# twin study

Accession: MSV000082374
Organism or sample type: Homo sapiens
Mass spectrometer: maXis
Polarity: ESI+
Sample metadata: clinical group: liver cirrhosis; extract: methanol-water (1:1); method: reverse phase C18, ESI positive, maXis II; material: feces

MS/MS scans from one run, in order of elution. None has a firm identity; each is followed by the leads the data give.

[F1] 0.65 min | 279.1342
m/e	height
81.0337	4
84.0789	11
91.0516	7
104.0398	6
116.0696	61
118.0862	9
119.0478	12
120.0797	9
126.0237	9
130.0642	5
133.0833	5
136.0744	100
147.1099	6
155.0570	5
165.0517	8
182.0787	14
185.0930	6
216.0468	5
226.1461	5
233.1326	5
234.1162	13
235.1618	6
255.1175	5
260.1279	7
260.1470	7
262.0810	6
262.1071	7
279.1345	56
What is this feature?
[M+H]+ of C14H18N2O4; probably tyrosyl-proline, NC(Cc1ccc(O)cc1)C(=O)N1CCCC1C(=O)O or a near isomer. Estimated probability 0.74.
Assigned peaks: 81.0337 C5H5O+; 116.0696 C5H10NO2+; 118.0862 C5H12NO2+; 119.0478 C8H7O+; 120.0797 C8H10N+; 130.0642 C9H8N+; 136.0744 C8H10NO+; 262.1071 C14H16NO4+ (loss of NH3); 279.1345 C14H19N2O4+ precursor
Possible structures for C14H18N2O4 [M+H]+ (probability): tyrosyl-proline, NC(Cc1ccc(O)cc1)C(=O)N1CCCC1C(=O)O 45%; not listed 55%

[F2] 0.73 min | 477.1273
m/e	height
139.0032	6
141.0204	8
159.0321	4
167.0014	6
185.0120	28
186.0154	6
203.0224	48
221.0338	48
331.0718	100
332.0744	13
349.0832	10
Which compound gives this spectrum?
Likely metal adduct ion. Estimated probability 0.73.

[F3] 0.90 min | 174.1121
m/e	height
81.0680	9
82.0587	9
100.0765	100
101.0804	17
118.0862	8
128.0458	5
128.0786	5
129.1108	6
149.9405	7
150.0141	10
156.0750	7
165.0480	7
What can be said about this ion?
C8H16NO3+; most likely C8H15NO3 as [M+H]+. No structure assigned. This scan alone may not settle the call. Estimated probability 0.79.
Assigned peaks: 100.0765 C5H10NO+ (loss of C3H6O2); 118.0862 C5H12NO2+ (loss of C3H4O)

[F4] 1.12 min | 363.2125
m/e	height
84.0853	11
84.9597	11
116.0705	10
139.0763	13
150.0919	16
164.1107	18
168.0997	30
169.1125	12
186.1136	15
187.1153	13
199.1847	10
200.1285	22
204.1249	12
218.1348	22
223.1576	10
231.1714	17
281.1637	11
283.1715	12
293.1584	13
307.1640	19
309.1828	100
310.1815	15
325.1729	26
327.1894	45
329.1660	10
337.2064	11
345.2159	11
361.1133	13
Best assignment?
Mass differences fit 2 H2O to 327.1894, C5H8O4 to 231.1714. Low-mass fragments fit 150.0919 C9H12NO+, 116.0705 C5H10NO2+.

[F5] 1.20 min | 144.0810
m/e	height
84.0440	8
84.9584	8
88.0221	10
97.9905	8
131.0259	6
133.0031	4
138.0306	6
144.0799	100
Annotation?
Ion formula probably C10H10N+. This scan alone may not settle the call.

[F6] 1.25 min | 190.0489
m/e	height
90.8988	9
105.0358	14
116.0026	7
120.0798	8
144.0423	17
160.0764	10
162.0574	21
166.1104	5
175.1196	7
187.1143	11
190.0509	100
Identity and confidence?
Composition C10H8NO3+; not identified further. This scan alone may not settle the call.

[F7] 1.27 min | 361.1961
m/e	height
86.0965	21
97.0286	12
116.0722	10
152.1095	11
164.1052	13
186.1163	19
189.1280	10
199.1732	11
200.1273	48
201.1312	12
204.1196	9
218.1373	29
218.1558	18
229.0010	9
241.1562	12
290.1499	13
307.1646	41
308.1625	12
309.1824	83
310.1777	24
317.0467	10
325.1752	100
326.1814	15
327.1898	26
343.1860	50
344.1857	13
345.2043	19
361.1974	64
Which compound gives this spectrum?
Mass differences fit H2O to 343.1860, 2 H2O to 325.1752, 3 H2O to 307.1646. Low-mass fragments fit 97.0286 C5H5O2+, 86.0965 C5H12N+.

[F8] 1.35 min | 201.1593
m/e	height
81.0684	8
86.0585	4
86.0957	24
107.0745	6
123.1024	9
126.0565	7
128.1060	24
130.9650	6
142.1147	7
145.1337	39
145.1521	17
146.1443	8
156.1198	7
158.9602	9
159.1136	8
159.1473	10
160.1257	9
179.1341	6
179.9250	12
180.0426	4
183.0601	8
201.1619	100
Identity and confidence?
Mass differences fit C2H2O to 159.1473. Low-mass fragments fit 145.1337 C7H17N2O+, 86.0957 C5H12N+. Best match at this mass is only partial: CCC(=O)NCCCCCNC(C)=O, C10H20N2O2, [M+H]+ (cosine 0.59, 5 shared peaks).

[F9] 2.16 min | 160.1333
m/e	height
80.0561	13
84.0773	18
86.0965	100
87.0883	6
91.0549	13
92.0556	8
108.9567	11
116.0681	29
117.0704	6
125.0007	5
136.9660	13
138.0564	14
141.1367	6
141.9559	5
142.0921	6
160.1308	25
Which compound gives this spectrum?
Composition C8H18NO2+; not identified further.

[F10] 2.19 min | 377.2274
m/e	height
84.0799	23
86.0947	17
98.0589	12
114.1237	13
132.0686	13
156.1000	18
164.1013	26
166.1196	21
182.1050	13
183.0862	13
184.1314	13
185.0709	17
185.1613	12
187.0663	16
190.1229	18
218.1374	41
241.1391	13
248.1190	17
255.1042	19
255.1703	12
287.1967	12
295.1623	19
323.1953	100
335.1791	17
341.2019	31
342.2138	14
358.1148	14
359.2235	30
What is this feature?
Mass differences fit C3H6 to 335.1791, 3 H2O to 323.1953. Low-mass fragments fit 84.0799 C5H10N+.

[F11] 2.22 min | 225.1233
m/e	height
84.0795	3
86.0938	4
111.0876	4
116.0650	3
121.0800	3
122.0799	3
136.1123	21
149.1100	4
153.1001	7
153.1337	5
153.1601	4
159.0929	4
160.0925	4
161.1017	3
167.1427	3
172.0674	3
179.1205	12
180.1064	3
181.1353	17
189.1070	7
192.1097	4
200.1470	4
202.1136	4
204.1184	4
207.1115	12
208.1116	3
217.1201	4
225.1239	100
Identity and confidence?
C11H17N2O3+; most likely C11H16N2O3 as [M+H]+. No structure assigned.

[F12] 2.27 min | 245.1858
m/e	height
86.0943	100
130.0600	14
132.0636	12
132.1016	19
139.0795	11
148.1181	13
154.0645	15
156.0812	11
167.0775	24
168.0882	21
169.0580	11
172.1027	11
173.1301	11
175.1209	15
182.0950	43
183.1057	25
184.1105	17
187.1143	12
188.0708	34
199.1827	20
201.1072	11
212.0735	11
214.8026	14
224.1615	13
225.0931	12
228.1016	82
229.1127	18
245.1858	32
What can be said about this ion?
Ion formula probably C12H25N2O3+. Much of the strong signal is not assigned to this ion.

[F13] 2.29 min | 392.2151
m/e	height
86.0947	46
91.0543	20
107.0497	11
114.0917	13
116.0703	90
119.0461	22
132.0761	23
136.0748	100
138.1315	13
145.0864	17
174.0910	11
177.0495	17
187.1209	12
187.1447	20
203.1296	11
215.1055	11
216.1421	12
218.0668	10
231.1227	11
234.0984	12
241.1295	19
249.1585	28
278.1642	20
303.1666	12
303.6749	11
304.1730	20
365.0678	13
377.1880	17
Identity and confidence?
Low-mass fragments fit 116.0703 C5H10NO2+, 114.0917 C6H12NO+, 107.0497 C7H7O+, 91.0543 C7H7+.

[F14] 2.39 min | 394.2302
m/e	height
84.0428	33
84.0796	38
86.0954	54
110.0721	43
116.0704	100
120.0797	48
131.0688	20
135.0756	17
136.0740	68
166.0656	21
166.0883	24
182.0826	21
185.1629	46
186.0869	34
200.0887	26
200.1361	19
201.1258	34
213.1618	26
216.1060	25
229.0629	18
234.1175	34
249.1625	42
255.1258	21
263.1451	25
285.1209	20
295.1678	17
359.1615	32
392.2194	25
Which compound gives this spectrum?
Low-mass fragments fit 116.0704 C5H10NO2+, 86.0954 C5H12N+, 84.0796 C5H10N+.

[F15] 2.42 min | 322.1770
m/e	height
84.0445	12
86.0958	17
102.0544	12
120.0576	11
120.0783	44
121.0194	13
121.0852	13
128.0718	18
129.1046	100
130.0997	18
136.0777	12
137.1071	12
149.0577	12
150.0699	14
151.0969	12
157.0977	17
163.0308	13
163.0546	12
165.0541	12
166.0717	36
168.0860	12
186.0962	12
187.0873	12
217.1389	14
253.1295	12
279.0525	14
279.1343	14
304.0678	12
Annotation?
Ion formula probably C16H24N3O4+.

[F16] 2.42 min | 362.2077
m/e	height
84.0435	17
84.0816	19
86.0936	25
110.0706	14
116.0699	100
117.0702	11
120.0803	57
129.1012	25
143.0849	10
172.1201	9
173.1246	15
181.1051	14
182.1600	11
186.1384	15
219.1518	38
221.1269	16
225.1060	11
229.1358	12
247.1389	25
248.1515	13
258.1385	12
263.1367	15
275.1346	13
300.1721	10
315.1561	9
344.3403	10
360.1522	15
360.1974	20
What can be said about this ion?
C19H28N3O4+; most likely C19H27N3O4 as [M+H]+. No structure assigned. Estimated probability 0.77.
Assigned peaks: 84.0435 C4H6NO+; 84.0816 C5H10N+; 110.0706 C5H8N3+; 116.0699 C5H10NO2+; 117.0702 C9H9+; 120.0803 C8H10N+; 129.1012 C6H13N2O+; 143.0849 C11H11+; 186.1384 C14H18+•; 221.1269 C12H17N2O2+; 248.1515 C14H20N2O2+•; 263.1367 C14H19N2O3+ (loss of C5H9NO)
Possible structures for C19H27N3O4 [M+H]+ (probability): Val-Phe-Pro, CC(C)C(N)C(=O)NC(Cc1ccccc1)C(=O)N1CCCC1C(=O)O 12%; Phe-Val-Pro, CC(C)C(NC(=O)C(N)Cc1ccccc1)C(=O)N1CCCC1C(=O)O 12%; CCCC(N)C(=O)NC(Cc1ccccc1)C(=O)N1CCCC1C(=O)O (in silico) 6%; not listed 70%

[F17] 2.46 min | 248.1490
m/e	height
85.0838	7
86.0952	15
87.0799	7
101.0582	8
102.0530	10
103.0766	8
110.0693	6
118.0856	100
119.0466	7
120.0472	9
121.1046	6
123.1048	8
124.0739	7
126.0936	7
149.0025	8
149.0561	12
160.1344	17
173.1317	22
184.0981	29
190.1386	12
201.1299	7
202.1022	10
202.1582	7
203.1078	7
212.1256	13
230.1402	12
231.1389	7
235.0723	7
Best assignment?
Ion formula probably C11H22NO5+. This scan alone may not settle the call.

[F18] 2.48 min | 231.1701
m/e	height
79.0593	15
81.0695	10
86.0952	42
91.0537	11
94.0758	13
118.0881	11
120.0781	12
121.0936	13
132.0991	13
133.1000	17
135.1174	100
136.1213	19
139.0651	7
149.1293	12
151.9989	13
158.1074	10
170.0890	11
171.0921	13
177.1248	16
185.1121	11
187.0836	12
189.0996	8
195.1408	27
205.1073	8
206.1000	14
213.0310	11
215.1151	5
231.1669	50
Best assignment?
Low-mass fragments fit 86.0952 C5H12N+, 81.0695 C6H9+. Candidate ion formulas, none certain: C11H23N2O3+, score 0.19.

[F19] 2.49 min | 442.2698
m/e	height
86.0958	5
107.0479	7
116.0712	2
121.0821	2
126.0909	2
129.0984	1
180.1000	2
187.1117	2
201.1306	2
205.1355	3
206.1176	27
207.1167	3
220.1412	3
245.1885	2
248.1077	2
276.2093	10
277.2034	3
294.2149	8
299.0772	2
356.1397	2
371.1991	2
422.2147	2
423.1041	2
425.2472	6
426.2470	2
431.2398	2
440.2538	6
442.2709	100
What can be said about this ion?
C25H36N3O4+; most likely C25H35N3O4 as [M+H]+. No structure assigned. Estimated probability 0.78.
Assigned peaks: 86.0958 C5H12N+; 107.0479 C7H7O+; 116.0712 C5H10NO2+; 126.0909 C7H12NO+; 187.1117 C13H15O+; 206.1176 C12H16NO2+; 207.1167 C16H15+; 245.1885 C17H25O+; 276.2093 C18H28O2+•; 294.2149 C16H28N3O2+; 442.2709 C25H36N3O4+ precursor
